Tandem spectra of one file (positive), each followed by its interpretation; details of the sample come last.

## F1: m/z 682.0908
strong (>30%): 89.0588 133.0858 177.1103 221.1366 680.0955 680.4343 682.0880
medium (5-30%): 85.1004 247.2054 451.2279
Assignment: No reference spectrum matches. No confident formula. Small ions: 89.0588 C4H9O2+, 85.1004 C6H13+. Retention time: 366 s.

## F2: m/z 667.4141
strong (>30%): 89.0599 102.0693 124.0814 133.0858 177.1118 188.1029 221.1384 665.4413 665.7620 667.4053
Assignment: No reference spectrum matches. No confident formula. Small ions: 89.0599 C4H9O2+. Retention time: 366 s.

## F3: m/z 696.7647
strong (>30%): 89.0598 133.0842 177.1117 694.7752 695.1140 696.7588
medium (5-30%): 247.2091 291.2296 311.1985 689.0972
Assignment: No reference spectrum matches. No confident formula. Small ions: 89.0598 C4H9O2+. Retention time: 367 s.

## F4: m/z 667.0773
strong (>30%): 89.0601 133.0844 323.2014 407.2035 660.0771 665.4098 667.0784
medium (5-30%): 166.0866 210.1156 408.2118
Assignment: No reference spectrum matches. No confident formula. Small ions: 89.0601 C4H9O2+. Retention time: 365 s.

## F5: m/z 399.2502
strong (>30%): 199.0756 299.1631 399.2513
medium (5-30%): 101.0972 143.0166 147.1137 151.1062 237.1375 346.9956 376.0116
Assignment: Tentatively Tri(butoxyethyl)phosphate, CCCCOCCOP(=O)(OCCOCCCC)OCCOCCCC or a related isomer (C18H39O7P, [M+H]+). Retention time: 364 s.

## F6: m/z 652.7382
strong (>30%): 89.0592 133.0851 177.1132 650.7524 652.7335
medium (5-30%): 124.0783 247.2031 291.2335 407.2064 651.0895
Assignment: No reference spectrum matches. No confident formula. Small ions: 89.0592 C4H9O2+. Retention time: 365 s.

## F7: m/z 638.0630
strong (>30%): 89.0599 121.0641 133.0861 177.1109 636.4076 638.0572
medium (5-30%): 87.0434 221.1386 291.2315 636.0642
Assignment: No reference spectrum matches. No confident formula. Small ions: 133.0861 C6H13O3+, 89.0599 C4H9O2+, 87.0434 C4H7O2+. Retention time: 367 s.

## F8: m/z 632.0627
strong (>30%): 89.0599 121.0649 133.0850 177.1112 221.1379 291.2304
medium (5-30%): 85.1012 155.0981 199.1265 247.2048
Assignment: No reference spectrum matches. No confident formula. Small ions: 121.0649 C8H9O+, 89.0599 C4H9O2+, 85.1012 C6H13+. Retention time: 368 s.

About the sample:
Sample origin: Homo sapiens
MS platform: maXis
Study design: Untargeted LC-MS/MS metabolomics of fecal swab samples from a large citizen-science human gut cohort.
Material: feces
Clinical group: unhealthy (not otherwise specified)
Extract: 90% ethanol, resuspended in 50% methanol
Dataset: AmericanGut3K dataset
